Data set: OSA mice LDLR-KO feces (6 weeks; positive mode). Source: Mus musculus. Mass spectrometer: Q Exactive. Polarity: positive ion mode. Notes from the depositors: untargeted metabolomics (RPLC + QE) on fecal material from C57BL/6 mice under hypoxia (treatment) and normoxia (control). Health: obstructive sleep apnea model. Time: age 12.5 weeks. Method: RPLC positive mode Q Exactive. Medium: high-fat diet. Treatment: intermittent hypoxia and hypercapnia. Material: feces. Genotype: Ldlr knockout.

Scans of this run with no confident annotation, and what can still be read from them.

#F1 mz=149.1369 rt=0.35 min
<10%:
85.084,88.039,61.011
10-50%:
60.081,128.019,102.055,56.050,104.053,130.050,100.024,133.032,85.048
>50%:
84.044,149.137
No annotation.

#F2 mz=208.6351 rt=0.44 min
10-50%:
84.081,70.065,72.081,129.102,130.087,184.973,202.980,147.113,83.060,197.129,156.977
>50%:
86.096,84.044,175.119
Not annotated.

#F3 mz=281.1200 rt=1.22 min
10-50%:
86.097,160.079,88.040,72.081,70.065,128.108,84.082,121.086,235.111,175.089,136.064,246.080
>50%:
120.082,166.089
Small ions: 88.040 C3H6NO2+, 86.097 C5H12N+, 84.082 C5H10N+, 72.081 C4H10N+, 70.065 C4H8N+.

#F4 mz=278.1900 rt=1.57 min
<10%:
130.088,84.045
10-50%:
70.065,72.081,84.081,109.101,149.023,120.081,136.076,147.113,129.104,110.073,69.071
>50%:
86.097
Tentative formulas, best first: C20H24N+ 0.71. Top candidate: [M+H]+ of C20H23N. Assuming C20H24N+: assigned ions: 120.081 C8H10N+, 109.101 C8H13+, 86.097 C5H12N+, 84.081 C5H10N+, 72.081 C4H10N+, 70.065 C4H8N+, 69.071 C5H9+.

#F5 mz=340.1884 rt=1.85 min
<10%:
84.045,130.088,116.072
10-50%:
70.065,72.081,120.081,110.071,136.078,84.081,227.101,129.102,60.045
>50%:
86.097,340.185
Tentative formulas, best first: C16H26N3O5+ 0.09. Small ions: 120.081 C8H10N+, 86.097 C5H12N+, 84.081 C5H10N+, 84.045 C4H6NO+, 72.081 C4H10N+, 70.065 C4H8N+, 60.045 C2H6NO+.

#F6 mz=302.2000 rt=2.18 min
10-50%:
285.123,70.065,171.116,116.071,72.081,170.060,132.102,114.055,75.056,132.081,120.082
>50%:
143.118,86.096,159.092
Small ions: 86.096 C5H12N+, 75.056 C2H7N2O+, 72.081 C4H10N+, 70.065 C4H8N+.

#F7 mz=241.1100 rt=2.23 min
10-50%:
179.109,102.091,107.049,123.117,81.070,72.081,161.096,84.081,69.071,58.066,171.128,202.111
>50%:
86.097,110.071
Small ions: 123.117 C9H15+, 86.097 C5H12N+, 84.081 C5H10N+, 81.070 C6H9+, 72.081 C4H10N+, 69.071 C5H9+, 58.066 C3H8N+.

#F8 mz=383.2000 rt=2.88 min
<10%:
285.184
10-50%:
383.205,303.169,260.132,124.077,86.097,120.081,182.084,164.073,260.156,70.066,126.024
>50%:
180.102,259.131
Tentative formulas, best first: C19H31N2O4S+ 0.17. Small ions: 120.081 C8H10N+, 86.097 C5H12N+, 70.066 C4H8N+.

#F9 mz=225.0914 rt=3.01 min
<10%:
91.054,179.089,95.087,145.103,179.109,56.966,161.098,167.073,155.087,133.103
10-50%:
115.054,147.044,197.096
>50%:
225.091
Precursor loses CO to 197.096, C6H6 to 147.044. Small ions: 115.054 C9H7+, 95.087 C7H11+, 91.054 C7H7+.

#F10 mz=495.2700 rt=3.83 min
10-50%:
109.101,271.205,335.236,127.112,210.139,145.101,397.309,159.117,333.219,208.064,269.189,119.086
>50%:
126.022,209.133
Tentative formulas, best first: C23H44O9P+ 0.24; C25H39N2O8+ 0.10. Precursor loses C6H10O5 to 333.219. Small ions: 159.117 C12H15+, 145.101 C11H13+, 119.086 C9H11+, 109.101 C8H13+.

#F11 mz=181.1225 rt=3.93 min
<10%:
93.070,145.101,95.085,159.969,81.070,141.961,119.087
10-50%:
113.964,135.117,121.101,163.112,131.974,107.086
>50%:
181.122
The ion is C11H17O2+. Class: Benzofurans.
Peak formulas, by exact mass: 81.070: C6H9+ | 93.070: C7H9+ loss of C4H8O2 | 95.085: C7H11+ loss of C4H6O2 | 107.086: C8H11+ loss of C3H6O2 | 119.087: C9H11+ loss of C2H6O2 | 121.101: C9H13+ loss of C2H4O2 | 135.117: C10H15+ loss of CH2O2 | 145.101: C11H13+ loss of 2 H2O | 163.112: C11H15O+ loss of H2O | 181.122: C11H17O2+ precursor

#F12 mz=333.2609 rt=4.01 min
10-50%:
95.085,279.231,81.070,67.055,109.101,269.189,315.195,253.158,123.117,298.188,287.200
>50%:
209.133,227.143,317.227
Ion formula probably C18H37O5+. Much of the strong signal is not assigned to this ion.

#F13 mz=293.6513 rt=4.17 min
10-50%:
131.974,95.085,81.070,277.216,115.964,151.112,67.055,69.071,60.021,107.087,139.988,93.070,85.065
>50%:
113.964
Small ions: 93.070 C7H9+, 81.070 C6H9+, 69.071 C5H9+, 67.055 C5H7+.

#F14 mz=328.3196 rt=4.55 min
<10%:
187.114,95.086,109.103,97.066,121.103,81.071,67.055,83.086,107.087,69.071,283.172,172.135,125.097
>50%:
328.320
Small ions: 172.135 C9H18NO2+, 125.097 C8H13O+, 121.103 C9H13+, 109.103 C8H13+, 107.087 C8H11+, 97.066 C6H9O+, 95.086 C7H11+, 83.086 C6H11+, 81.071 C6H9+, 69.071 C5H9+, 67.055 C5H7+.

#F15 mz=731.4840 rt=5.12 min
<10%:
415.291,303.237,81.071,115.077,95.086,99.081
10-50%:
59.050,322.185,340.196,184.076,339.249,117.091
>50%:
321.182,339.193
Small ions: 115.077 C6H11O2+, 95.086 C7H11+, 81.071 C6H9+, 59.050 C3H7O+.

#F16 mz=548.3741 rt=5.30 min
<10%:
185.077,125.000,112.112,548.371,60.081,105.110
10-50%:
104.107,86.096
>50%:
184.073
Ion formula probably C28H55NO7P+. This scan alone may not settle the call.
Peak formulas, by exact mass: 86.096: C5H12N+ | 104.107: C5H14NO+ | 112.112: C7H14N+ | 125.000: C2H6O4P+ | 184.073: C5H15NO4P+ | 548.371: C28H55NO7P+ precursor

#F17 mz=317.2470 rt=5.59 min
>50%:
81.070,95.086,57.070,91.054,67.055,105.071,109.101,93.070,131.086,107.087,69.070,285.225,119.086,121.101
Tentative formulas, best first: C21H33O2+ 0.61. Assuming C21H33O2+: main product ions: 131.086 C10H11+, 121.101 C9H13+, 119.086 C9H11+, 109.101 C8H13+, 107.087 C8H11+, 105.071 C8H9+, 95.086 C7H11+, 93.070 C7H9+, 91.054 C7H7+, 81.070 C6H9+, 69.070 C5H9+, 67.055 C5H7+, 57.070 C4H9+.

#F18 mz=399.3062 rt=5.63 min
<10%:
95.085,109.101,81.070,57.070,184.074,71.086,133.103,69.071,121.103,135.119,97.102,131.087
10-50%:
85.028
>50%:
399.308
Small ions: 109.101 C8H13+, 97.102 C7H13+, 95.085 C7H11+, 85.028 C4H5O2+, 81.070 C6H9+, 71.086 C5H11+, 69.071 C5H9+, 57.070 C4H9+.

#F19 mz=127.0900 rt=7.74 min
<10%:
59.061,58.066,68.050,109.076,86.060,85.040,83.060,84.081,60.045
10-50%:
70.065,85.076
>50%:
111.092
Not annotated.

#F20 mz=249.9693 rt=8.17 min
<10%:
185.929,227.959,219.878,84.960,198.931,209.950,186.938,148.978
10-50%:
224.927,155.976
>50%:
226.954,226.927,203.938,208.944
Reads as inorganic or metal-containing ion.
